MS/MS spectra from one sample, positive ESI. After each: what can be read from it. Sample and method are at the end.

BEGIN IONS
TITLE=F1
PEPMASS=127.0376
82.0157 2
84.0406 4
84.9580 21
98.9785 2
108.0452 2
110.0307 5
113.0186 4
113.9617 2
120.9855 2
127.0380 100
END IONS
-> Reads as inorganic or metal-containing ion. This scan alone may not settle the call. Retention 0.6 min.

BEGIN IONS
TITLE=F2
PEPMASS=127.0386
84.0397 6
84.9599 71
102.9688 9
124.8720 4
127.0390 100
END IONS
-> Tentative composition C6H7O3+. This scan alone may not settle the call. Retention 0.6 min.

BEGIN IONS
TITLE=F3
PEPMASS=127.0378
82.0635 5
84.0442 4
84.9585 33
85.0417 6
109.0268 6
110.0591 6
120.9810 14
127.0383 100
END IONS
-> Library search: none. No confident formula. Neutral losses: H2O to 109.0268. Retention 1.0 min.

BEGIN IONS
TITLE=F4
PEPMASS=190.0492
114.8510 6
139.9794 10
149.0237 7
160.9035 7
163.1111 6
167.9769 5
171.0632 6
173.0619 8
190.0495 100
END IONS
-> Tentative composition C10H8NO3+. This scan alone may not settle the call. Retention 1.1 min.

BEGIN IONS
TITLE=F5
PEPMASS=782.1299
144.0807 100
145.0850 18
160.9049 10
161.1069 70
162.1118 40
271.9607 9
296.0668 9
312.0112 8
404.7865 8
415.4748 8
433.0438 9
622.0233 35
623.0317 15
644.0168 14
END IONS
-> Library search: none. No confident formula. Fragments with one fitting formula: 144.0807 C10H10N+. Retention 1.3 min.

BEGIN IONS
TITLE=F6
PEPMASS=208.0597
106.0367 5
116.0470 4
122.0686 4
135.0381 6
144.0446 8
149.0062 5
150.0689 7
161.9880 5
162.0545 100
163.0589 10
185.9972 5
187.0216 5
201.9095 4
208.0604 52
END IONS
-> Tentative composition C10H10NO4+. Retention 1.5 min.
Chance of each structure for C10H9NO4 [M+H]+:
JS-1, O=C(O)C1Cc2cc(O)c(O)cc2C=N1 (0.10)
2,3-dihydro-1H-indole-2,7-dicarboxylic acid, O=C(O)c1cccc2c1NC(C(=O)O)C2 (0.04)
O=C1NC(C(=O)O)Cc2ccc(O)cc21 (0.03)
other (0.83)
Annotated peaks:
144.0446 C9H6NO+
162.0545 C9H8NO2+
208.0604 C10H10NO4+ (precursor)

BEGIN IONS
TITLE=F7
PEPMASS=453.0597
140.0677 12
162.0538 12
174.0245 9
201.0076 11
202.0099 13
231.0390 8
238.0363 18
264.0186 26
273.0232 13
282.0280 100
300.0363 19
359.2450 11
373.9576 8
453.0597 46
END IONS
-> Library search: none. Candidate ion formulas, none certain: C18H17N2O10S+ (79% of fragment height). Retention 1.6 min.

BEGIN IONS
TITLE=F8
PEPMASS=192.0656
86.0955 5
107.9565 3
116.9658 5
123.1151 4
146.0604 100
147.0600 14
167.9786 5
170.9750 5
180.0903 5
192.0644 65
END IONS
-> Likely formula C10H9NO3 ([M+H]+, ion C10H10NO3+). This scan alone may not settle the call. Retention 2.1 min.
Chance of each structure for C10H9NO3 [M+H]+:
5-hydroxyindole-3-acetic acid, O=C(O)Cc1c[nH]c2ccc(O)cc12 (0.46)
(2-oxo-2,3-dihydro-1H-indol-3-yl)acetic acid, O=C(O)CC1C(O)=Nc2ccccc21 (0.04)
other (0.50)
Annotated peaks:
146.0604 C9H8NO+
192.0644 C10H10NO3+ (precursor)

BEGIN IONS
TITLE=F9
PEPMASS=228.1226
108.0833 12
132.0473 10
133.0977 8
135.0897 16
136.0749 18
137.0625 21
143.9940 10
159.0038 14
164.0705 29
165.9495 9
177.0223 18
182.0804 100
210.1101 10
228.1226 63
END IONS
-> Likely formula C11H17NO4 ([M+H]+, ion C11H18NO4+). Retention 2.2 min.
Annotated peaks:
136.0749 C8H10NO+
164.0705 C9H10NO2+
182.0804 C9H12NO3+
228.1226 C11H18NO4+ (precursor)

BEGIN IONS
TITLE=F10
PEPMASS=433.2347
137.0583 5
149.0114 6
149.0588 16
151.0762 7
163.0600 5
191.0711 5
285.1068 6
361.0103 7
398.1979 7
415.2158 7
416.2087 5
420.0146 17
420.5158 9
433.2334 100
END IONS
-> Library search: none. No confident formula. Neutral losses: NH3 to 416.2087, H2O + NH3 to 398.1979. Retention 2.2 min.

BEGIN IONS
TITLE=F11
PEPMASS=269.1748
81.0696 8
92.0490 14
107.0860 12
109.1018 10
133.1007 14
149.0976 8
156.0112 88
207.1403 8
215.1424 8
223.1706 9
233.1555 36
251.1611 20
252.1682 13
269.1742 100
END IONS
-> The ion is C15H25O4+. Retention 2.2 min.

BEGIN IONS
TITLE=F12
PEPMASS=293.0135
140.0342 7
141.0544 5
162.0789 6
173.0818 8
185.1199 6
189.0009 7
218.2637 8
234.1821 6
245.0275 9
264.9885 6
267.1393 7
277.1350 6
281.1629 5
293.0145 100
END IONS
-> Tentative composition C9H10N4NaO2S2+. This scan alone may not settle the call. Retention 2.2 min.

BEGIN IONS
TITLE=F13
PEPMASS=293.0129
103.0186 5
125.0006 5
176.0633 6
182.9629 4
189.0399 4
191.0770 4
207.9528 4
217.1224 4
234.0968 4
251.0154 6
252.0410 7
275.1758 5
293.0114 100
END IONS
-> Tentative composition C9H10N4NaO2S2+. This scan alone may not settle the call. Retention 2.3 min.

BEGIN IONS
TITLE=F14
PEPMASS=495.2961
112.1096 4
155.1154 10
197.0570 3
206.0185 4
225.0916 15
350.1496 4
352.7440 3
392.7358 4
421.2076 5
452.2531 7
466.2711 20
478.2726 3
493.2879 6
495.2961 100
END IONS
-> Tentative composition C28H39N4O4+. This scan alone may not settle the call. Retention 2.4 min.
Chance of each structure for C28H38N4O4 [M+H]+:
O=C1CC2NCCCNCCCCN(CCCN1)C(=O)CCc1ccc(O)c(c1)Oc1ccc2cc1 (in silico) (0.11)
other (0.89)
Annotated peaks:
197.0570 C8H9N2O4+
225.0916 C15H13O2+
350.1496 C20H20N3O3+
452.2531 C26H34N3O4+
466.2711 C27H36N3O4+
478.2726 C28H36N3O4+
495.2961 C28H39N4O4+ (precursor)

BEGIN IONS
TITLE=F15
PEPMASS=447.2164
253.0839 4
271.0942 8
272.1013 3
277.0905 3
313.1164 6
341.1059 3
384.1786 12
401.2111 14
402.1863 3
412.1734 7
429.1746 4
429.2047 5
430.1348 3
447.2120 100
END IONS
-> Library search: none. No confident formula. Neutral losses: H2O to 429.2047, CH2O2 to 401.2111. Retention 2.4 min.

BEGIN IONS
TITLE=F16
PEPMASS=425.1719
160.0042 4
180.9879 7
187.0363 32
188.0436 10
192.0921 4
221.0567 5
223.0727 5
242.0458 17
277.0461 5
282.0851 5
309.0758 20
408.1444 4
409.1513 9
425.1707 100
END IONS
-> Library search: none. Candidate ion formulas, none certain: C23H25N2O6+ (89% of fragment height). If right, neutral C23H24N2O6, [M+H]+. Assuming C23H25N2O6+: main product ions: 408.1444 C23H22NO6+, 309.0758 C18H13O5+, 277.0461 C12H9N2O6+, 242.0458 C13H8NO4+, 223.0727 C10H11N2O4+, 221.0567 C10H9N2O4+, 187.0363 C6H7N2O5+. Neutral losses: NH3 to 408.1444. Retention 2.4 min.

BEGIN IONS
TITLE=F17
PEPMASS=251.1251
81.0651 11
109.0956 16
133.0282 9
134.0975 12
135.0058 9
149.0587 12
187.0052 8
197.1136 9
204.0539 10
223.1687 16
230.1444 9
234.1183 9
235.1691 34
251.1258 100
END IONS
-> Tentative composition C12H20NaO4+. This scan alone may not settle the call. Retention 2.4 min.

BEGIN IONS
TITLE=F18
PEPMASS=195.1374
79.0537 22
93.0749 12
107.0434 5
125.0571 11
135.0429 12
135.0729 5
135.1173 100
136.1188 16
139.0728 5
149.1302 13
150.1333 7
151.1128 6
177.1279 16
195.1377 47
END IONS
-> Likely formula C12H18O2 ([M+H]+, ion C12H19O2+). This scan alone may not settle the call. Retention 2.5 min.
Annotated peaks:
79.0537 C6H7+
135.1173 C10H15+
151.1128 C10H15O+
177.1279 C12H17O+
195.1377 C12H19O2+ (precursor)

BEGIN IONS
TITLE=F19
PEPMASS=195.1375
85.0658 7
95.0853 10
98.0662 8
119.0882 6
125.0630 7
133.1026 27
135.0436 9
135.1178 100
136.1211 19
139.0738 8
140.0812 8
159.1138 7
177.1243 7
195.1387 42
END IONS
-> Likely formula C12H18O2 ([M+H]+, ion C12H19O2+). This scan alone may not settle the call. Retention 2.5 min.
Annotated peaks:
85.0658 C5H9O+
95.0853 C7H11+
133.1026 C10H13+
135.1178 C10H15+
195.1387 C12H19O2+ (precursor)

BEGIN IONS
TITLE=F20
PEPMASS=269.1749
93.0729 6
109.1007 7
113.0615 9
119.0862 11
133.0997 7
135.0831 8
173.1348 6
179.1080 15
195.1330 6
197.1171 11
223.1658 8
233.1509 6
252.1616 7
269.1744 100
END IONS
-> The ion is C15H25O4+. Retention 2.5 min.

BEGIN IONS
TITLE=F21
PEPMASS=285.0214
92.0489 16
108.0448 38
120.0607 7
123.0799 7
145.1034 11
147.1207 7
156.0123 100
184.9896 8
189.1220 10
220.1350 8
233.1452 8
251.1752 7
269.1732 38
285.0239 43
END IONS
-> Tentatively Sulfachloropyridazine, Nc1ccc(S(=O)(=O)Nc2ccc(Cl)nn2)cc1 (C10H9ClN4O2S, [M+H]+). Likely class: Benzene and substituted derivatives. Retention 2.5 min.
Chance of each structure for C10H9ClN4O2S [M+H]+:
Sulfachloropyridazine, Nc1ccc(S(=O)(=O)Nc2ccc(Cl)nn2)cc1 (0.58)
Sulfaclozine, Nc1ccc(S(=O)(=O)Nc2cncc(Cl)n2)cc1 (0.32)
sulfachlorpyrazine, Nc1ccc(S(=O)(=O)Nc2cnc(Cl)cn2)cc1 (0.05)
other (0.05)
Annotated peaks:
92.0489 C6H6N+
108.0448 C6H6NO+
156.0123 C6H6NO2S+
285.0239 C10H10ClN4O2S+ (precursor)

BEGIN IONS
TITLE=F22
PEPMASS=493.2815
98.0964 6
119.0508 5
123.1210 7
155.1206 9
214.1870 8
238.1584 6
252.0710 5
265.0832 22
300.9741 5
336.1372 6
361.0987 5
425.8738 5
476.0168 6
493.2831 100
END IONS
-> The ion is C28H37N4O4+. This scan alone may not settle the call. Retention 2.5 min.

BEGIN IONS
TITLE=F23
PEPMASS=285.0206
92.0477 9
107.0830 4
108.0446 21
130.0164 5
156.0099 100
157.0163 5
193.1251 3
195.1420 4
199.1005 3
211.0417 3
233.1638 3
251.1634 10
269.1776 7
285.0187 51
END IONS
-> Likely Sulfachloropyridazine, Nc1ccc(S(=O)(=O)Nc2ccc(Cl)nn2)cc1 (C10H9ClN4O2S, [M+H]+). Retention 2.5 min.
Chance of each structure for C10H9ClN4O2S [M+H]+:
Sulfachloropyridazine, Nc1ccc(S(=O)(=O)Nc2ccc(Cl)nn2)cc1 (0.85)
Sulfaclozine, Nc1ccc(S(=O)(=O)Nc2cncc(Cl)n2)cc1 (0.04)
other (0.11)
Annotated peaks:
108.0446 C6H6NO+
130.0164 C4H5ClN3+
157.0163 C6H6ClN2O+
285.0187 C10H10ClN4O2S+ (precursor)

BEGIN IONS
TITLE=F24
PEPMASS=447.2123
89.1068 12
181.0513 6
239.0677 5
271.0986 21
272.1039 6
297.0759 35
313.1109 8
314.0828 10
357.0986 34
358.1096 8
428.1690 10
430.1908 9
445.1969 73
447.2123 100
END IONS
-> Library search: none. Candidate ion formulas, none certain: C19H32N6NaO3S+ (83% of fragment height). Fragments with one fitting formula: 89.1068 C4H13N2+. Retention 2.6 min.

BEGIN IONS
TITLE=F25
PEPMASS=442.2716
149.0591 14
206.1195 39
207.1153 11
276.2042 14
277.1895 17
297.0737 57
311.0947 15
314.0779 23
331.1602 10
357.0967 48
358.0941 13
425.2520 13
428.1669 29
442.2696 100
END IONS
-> Tentative composition C25H36N3O4+. This scan alone may not settle the call. Some main peaks are unassigned, so the spectrum may be mixed. Retention 2.6 min.

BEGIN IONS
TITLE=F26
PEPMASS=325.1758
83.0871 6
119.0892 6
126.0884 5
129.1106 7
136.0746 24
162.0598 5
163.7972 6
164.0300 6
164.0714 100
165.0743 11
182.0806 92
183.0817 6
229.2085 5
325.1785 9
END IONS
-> Tentative composition C16H25N2O5+. The call may need more than this one scan. Retention 2.6 min.
Annotated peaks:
136.0746 C8H10NO+
164.0714 C9H10NO2+
182.0806 C9H12NO3+
325.1785 C16H25N2O5+ (precursor)

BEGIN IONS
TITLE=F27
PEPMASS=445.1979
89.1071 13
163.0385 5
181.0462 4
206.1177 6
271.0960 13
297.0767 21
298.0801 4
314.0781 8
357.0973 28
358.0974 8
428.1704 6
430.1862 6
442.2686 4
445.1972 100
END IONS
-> Tentative composition C26H30NaO5+. Another ion of the same compound would help confirm this. Retention 2.6 min.

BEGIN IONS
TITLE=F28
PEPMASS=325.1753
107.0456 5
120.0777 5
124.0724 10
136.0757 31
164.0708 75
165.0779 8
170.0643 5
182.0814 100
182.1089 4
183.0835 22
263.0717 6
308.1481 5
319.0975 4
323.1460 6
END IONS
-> Tentative composition C16H25N2O5+. The call may need more than this one scan. Retention 2.6 min.
Annotated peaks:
107.0456 C2H7N2O3+
136.0757 C8H10NO+
164.0708 C9H10NO2+
182.0814 C9H12NO3+
308.1481 C16H22NO5+

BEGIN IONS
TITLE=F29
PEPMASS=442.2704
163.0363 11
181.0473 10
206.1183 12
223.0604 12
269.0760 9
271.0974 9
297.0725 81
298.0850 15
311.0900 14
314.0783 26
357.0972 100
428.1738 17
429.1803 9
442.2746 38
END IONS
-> Tentative composition C25H36N3O4+. This scan alone may not settle the call. Some main peaks are unassigned, so the spectrum may be mixed. Retention 2.6 min.

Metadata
Organism or sample type: Homo sapiens
MS platform: impact
Extract: ethanol-water (9:1)
Time: day 24
Clinical group: healthy
Method: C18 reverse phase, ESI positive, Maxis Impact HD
Material: feces
Data set: Malawi Legume Study
Accession: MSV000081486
